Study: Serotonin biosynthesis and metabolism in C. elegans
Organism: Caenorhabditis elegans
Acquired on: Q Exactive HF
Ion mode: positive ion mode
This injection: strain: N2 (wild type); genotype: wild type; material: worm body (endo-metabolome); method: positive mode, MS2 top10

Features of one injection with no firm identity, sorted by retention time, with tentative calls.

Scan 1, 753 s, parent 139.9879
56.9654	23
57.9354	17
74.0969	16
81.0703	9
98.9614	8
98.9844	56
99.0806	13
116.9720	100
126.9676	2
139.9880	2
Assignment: Likely inorganic or metal-containing ion.

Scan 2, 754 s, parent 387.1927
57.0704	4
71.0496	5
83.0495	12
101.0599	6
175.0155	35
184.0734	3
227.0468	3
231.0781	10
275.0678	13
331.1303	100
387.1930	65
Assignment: Precursor loses C4H8 to 331.1303. Peaks explained: 331.1303 C17H19N2O5+, 101.0599 C5H9O2+, 83.0495 C5H7O+, 71.0496 C4H7O+, 57.0704 C4H9+. Tentative composition C21H27N2O5+.

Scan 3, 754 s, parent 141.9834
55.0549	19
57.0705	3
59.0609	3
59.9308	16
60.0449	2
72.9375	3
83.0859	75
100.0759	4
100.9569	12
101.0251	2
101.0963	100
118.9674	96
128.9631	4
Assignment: Likely inorganic or metal-containing ion.

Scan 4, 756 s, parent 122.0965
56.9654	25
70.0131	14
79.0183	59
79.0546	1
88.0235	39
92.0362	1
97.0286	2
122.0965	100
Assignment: Tentative composition C8H12N+. This spectrum alone may not be enough to confirm it. Some main peaks are unassigned, so the spectrum may be mixed.

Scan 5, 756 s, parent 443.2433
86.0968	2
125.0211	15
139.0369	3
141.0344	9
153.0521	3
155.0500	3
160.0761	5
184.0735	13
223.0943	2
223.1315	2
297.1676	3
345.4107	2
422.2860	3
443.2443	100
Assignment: Small ions: 86.0968 C5H12N+.

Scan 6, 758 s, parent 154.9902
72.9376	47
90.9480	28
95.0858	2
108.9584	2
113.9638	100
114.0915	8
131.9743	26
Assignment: Likely inorganic or metal-containing ion.

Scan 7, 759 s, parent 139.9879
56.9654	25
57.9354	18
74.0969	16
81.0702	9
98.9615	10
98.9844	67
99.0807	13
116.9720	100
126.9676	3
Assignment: Likely inorganic or metal-containing ion.

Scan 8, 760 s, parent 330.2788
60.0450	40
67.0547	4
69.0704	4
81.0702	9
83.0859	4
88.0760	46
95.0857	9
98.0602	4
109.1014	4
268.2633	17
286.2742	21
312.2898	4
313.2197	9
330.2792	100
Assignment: Main product ions: 95.0857 C7H11+, 88.0760 C4H10NO+, 81.0702 C6H9+, 69.0704 C5H9+, 67.0547 C5H7+, 60.0450 C2H6NO+. Tentative composition C22H36NO+.
Candidates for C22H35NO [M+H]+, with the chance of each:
CCCC1CCC2C3C(C)CC4NC(=O)C=CC4(C)C3CCC12C: 0.04
CC(C)CCC1(CCN=Cc2ccccc2)CCOC(C(C)C)C1: 0.04
CC(C)C1CCC2C3C(C)CC4NC(=O)C=CC4(C)C3CCC12C: 0.04
not listed: 0.88

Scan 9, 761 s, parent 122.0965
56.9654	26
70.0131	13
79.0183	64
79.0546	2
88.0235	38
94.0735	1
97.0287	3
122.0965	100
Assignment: Tentative composition C8H12N+. This spectrum alone may not be enough to confirm it. Some main peaks are unassigned, so the spectrum may be mixed.

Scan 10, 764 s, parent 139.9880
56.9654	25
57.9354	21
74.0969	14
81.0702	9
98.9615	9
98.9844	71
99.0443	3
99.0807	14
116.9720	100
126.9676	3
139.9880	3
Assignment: Likely inorganic or metal-containing ion.

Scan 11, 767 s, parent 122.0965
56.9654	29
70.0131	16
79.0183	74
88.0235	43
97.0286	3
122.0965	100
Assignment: Tentative composition C8H12N+. This spectrum alone may not be enough to confirm it. Some main peaks are unassigned, so the spectrum may be mixed.

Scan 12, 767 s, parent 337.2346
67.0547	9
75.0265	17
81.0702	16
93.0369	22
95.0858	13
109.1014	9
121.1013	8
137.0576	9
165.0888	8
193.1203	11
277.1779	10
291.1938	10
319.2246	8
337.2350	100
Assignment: Precursor loses H2O to 319.2246, C2H6O to 291.1938. Main product ions: 291.1938 C16H28NaO3+, 277.1779 C15H26NaO3+, 193.1203 C10H18NaO2+, 109.1014 C8H13+, 95.0858 C7H11+, 81.0702 C6H9+. Tentative composition C18H34NaO4+.

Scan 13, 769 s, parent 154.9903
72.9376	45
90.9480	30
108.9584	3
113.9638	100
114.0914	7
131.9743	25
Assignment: Likely inorganic or metal-containing ion.

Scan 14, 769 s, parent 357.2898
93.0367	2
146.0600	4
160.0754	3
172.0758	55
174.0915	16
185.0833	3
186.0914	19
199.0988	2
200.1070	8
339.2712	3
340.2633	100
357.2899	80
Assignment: Precursor loses NH3 to 340.2633. Assigned ions: 340.2633 C23H34NO+, 186.0914 C12H12NO+, 172.0758 C11H10NO+. [M+H]+ of C23H36N2O; a weak lead is CCCCCCCCCCC=CCNCCc1c[nH]c2ccc(O)cc12 or something close to it.
Candidates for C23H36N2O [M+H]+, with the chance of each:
CCCCCCCCCCC=CCNCCc1c[nH]c2ccc(O)cc12: 0.27
CCCCCCCCCCCCC1NCCc2c1[nH]c1ccc(O)cc21 (in silico): 0.03
not listed: 0.70

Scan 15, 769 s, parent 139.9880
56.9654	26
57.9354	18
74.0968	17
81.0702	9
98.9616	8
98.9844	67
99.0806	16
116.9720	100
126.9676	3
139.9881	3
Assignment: Likely inorganic or metal-containing ion.
